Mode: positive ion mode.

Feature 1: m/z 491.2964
128.952 (1)
140.043 (1)
153.050 (1) (C6H10NaO3+)
165.086 (1) (C8H14NaO2+)
257.096 (1) (C10H18NaO6+)
379.176 (1)
491.297 (100) (C26H44NaO7+ precursor)
-> Best ion formula, uncertain: C26H44NaO7+. This scan alone may not settle the call. (p = 0.89). Elutes at 7.2 min.

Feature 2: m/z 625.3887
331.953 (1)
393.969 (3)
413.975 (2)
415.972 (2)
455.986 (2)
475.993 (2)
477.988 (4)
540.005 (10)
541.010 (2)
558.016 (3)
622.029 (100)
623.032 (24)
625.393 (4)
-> Best ion formula, uncertain: C32H58NaO10+. This ion alone may not settle the call. Much of the strong signal is not assigned to this ion. Elutes at 7.4 min.

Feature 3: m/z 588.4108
101.058 (100) (C5H9O2+)
233.188 (14) (C16H25O+)
277.216 (24)
278.220 (11)
558.023 (13)
559.020 (8)
588.409 (27) (C31H58NO9+ precursor)
-> Ion C31H58NO9+, likely [M+NH4]+ of C31H54O9; structure open. This scan alone may not settle the call. (p = 0.92). Elutes at 7.4 min.
Ranked candidates for C31H54O9 [M+NH4]+: CCCCCCCCc1ccc(OCCOCCOCCOCCOCCOCCOCCOC(=O)CC)cc1 (in silico), p=0.16; CCCCCCCCc1ccc(OCCOCCOCCOCCOCCOCCOCCC(=O)OCC)cc1, p=0.04; CCC(=O)OCCOCCOCCOCCOCCOCCOCCOc1ccc(C(C)(C)CC(C)(C)C)cc1 (in silico), p=0.03; other, p=0.77

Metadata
Species: Homo sapiens
Instrument: maXis
Preparation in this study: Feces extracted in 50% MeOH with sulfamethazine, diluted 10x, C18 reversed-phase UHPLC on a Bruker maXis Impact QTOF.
This injection: clinical group: HIV infection with opioid and methamphetamine addiction; extract: 50% methanol; method: C18 RP-UHPLC, Bruker maXis Impact; treatment: no buffer; material: feces
Title: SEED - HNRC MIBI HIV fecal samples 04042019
Tags: CMI, SEED, HIV, fecal, Human
Repository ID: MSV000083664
